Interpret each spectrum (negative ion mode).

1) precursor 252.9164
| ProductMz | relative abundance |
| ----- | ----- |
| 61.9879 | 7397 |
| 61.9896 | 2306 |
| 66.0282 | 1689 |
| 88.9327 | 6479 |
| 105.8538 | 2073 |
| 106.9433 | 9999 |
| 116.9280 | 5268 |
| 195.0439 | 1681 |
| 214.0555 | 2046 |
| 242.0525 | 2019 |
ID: Reads as inorganic or metal-containing ion. Elutes at 146 s. Energy setting: 35.

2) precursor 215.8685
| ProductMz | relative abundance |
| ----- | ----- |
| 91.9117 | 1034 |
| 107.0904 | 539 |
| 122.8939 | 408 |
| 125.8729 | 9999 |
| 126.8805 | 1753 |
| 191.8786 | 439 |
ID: Reads as inorganic or metal-containing ion. Elutes at 145 s. Energy setting: 35.

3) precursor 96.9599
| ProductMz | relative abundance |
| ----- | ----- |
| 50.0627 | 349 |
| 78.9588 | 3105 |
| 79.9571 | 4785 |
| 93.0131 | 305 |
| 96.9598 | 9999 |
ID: Reads as inorganic or metal-containing ion. Elutes at 144 s. Energy setting: 35.

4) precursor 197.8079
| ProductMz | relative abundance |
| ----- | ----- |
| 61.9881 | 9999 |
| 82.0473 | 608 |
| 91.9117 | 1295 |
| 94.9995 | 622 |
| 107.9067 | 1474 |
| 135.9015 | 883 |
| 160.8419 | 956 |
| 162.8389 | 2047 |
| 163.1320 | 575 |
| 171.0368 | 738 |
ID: Reads as inorganic or metal-containing ion. The spectrum may be mixed. Elutes at 146 s. Energy setting: 35.

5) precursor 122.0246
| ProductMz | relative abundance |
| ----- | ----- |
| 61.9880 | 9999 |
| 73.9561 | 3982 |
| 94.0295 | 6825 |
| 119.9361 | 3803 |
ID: Reads as inorganic or metal-containing ion. Elutes at 146 s. Energy setting: 35.

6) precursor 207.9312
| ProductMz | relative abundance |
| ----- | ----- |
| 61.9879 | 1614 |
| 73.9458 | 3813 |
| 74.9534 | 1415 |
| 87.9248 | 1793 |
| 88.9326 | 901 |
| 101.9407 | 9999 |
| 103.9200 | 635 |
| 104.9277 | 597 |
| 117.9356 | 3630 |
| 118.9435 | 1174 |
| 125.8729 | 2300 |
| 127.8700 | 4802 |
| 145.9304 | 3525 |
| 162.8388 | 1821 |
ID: Reads as inorganic or metal-containing ion. Elutes at 143 s. Energy setting: 35.

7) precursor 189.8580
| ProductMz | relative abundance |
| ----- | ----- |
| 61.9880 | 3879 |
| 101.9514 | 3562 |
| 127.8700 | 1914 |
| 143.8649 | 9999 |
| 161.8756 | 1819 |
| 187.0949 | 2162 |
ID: Reads as inorganic or metal-containing ion. Elutes at 146 s. Energy setting: 35.

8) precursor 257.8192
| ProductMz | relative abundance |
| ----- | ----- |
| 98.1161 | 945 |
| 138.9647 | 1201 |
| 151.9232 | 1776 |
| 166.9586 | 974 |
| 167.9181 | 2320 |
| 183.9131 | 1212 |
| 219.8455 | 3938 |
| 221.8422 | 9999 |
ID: Reads as inorganic or metal-containing ion. Elutes at 144 s. Energy setting: 35.

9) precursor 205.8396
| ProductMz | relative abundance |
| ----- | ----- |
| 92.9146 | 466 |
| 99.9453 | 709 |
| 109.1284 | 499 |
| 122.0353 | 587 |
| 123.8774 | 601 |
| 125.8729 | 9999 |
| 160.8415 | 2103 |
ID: Reads as inorganic or metal-containing ion. Elutes at 144 s. Energy setting: 35.

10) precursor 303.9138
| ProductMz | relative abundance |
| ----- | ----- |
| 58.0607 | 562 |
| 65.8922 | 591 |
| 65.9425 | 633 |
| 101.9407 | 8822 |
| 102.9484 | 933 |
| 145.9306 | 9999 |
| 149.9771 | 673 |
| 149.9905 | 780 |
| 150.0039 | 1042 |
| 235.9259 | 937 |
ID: Reads as inorganic or metal-containing ion. Elutes at 145 s. Energy setting: 35.

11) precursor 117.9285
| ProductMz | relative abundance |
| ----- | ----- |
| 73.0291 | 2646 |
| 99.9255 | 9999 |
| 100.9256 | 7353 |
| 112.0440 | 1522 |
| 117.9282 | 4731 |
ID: Reads as inorganic or metal-containing ion. Elutes at 142 s. Energy setting: 35.

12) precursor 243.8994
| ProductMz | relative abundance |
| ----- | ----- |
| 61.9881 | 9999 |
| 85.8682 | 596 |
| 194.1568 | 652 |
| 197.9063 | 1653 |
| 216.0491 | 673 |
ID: Reads as inorganic or metal-containing ion. Elutes at 144 s. Energy setting: 35.

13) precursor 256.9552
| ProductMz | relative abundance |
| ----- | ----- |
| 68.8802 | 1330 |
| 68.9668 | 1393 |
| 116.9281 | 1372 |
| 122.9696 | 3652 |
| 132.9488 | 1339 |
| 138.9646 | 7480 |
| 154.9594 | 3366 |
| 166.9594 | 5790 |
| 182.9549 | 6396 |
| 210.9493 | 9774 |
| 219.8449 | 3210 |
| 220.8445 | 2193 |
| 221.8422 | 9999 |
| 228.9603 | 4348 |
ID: Reads as inorganic or metal-containing ion. Elutes at 146 s. Energy setting: 35.

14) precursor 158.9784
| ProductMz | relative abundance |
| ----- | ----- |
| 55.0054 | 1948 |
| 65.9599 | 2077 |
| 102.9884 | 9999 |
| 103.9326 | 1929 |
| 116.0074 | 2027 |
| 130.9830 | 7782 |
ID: Reads as magnesium adduct ion (MgC3H3O6-). A better scan would help confirm this. Elutes at 146 s. Energy setting: 35.

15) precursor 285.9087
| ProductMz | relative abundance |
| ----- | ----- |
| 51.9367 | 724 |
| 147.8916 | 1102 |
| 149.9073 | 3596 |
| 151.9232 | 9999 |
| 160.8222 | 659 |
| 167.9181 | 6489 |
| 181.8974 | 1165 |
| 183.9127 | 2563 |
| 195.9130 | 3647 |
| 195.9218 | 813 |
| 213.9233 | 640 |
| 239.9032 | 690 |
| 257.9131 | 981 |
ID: Reads as inorganic or metal-containing ion. Elutes at 144 s. Energy setting: 35.

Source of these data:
Organism: Vibrio cholerae
Acquired on: Thermo Fusion Orbitrap
Study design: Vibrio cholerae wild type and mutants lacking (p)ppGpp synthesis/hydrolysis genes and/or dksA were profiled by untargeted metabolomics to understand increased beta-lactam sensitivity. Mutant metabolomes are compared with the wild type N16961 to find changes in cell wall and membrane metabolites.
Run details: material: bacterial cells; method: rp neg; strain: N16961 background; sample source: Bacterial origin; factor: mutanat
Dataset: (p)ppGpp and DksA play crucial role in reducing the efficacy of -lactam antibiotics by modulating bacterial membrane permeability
